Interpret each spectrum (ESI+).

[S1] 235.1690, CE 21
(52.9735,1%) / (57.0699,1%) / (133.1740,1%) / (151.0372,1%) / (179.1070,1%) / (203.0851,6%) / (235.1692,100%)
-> Tentative composition C15H23O2+. Retention 27.2 min.

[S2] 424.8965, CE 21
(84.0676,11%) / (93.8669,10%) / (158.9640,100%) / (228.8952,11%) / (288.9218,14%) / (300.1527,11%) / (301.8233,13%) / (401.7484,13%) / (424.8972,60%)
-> Likely inorganic or metal-containing ion. (p = 0.65). Retention 27.2 min.

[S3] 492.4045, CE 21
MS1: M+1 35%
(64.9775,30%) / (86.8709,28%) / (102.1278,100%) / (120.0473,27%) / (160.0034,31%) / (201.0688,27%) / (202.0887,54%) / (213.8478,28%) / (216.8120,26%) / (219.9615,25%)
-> Tentative composition C30H54NO4+. A better scan would help confirm this. Some main peaks are unassigned, so the spectrum may be mixed. Retention 27.2 min.

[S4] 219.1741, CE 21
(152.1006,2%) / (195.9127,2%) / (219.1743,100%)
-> Tentative composition C15H23O+. A better scan would help confirm this. Retention 27.2 min.

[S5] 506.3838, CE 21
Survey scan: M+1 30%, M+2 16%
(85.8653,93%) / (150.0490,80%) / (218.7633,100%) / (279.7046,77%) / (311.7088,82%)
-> Tentative composition C30H52NO5+. A better scan would help confirm this. Some main peaks are unassigned, so the spectrum may be mixed. Retention 27.2 min.

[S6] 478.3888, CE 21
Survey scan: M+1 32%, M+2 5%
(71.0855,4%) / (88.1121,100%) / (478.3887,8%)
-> Tentative composition C29H52NO4+. (p = 0.78). Retention 27.2 min.
Peak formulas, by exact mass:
  478.3887 = precursor
  88.1121 = C5H14N+
  71.0855 = C5H11+

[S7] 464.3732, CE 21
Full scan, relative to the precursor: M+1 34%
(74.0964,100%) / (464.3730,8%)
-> Tentative composition C28H50NO4+. (p = 0.71). Retention 27.2 min.
Peak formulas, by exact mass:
  464.3730 = precursor
  74.0964 = C4H12N+

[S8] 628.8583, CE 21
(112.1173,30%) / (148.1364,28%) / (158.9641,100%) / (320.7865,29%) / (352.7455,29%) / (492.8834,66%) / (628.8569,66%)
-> Likely inorganic or metal-containing ion. (p = 0.65). Retention 27.3 min.

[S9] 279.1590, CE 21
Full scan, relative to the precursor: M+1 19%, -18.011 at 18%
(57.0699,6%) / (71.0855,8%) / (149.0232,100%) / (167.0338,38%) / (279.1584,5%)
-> Tentatively MEHP, CCCCC(CC)COC(=O)c1ccccc1C(=O)O (C16H22O4, [M+H]+). (p = 0.67). Retention 27.2 min.
Peak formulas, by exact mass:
  279.1584 = precursor
  167.0338 = C8H7O4+
  149.0232 = C8H5O3+
  71.0855 = C5H11+
  57.0699 = C4H9+
Structure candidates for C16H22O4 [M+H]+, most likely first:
  MEHP, CCCCC(CC)COC(=O)c1ccccc1C(=O)O: 0.67
  Octyl hydrogen phthalate, CCCCCCCCOC(=O)c1ccccc1C(=O)O: 0.04
  other: 0.29

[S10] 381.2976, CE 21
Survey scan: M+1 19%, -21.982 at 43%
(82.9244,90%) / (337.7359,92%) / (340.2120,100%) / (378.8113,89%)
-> Ion formula C21H42NaO4+; adduct and structure open. Another ion of the same compound would help confirm this. Some main peaks are unassigned, so the spectrum may be mixed. Retention 27.2 min.

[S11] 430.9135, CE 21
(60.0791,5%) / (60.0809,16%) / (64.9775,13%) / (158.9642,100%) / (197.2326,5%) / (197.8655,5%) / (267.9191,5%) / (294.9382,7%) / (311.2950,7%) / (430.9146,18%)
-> Likely inorganic or metal-containing ion. A better scan would help confirm this. (p = 0.78) The spectrum may be mixed. Retention 27.2 min.

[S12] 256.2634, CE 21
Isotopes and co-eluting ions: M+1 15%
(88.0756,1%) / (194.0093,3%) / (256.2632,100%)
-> Ion formula C16H34NO+; adduct and structure open. A better scan would help confirm this. Retention 27.2 min.

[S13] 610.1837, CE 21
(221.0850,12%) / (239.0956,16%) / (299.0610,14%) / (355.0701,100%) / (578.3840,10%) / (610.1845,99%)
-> Likely siloxane background ion. A better scan would help confirm this. (p = 0.93). Retention 27.3 min.

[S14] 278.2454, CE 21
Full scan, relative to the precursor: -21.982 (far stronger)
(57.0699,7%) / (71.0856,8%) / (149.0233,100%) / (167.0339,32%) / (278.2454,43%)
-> Ion formula C16H33NNaO+; adduct and structure open. Another ion of the same compound would help confirm this. Retention 27.2 min.

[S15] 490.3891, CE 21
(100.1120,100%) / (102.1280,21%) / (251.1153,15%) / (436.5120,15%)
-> Tentative composition C30H52NO4+. (p = 0.86). Retention 27.3 min.
Peak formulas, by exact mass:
  251.1153 = C13H17NO4+•
  102.1280 = C6H16N+
  100.1120 = C6H14N+

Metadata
Organism or sample type: Homo sapiens; human cytomegalovirus
MS platform: Thermo Orbitrap Exploris 240
Study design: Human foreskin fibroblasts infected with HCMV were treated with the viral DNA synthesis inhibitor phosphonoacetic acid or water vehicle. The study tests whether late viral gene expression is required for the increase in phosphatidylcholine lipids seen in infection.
Material: cultured primary fibroblast cells
Method: positive mode, reversed phase C18
Dose: 100 ug/mL
Treatment: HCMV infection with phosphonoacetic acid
Time: 72 hours post infection
Strain: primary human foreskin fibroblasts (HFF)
Project: Measuring PC lipids in HCMV infected fibroblasts treated with phosphonoacetic acid (PAA).
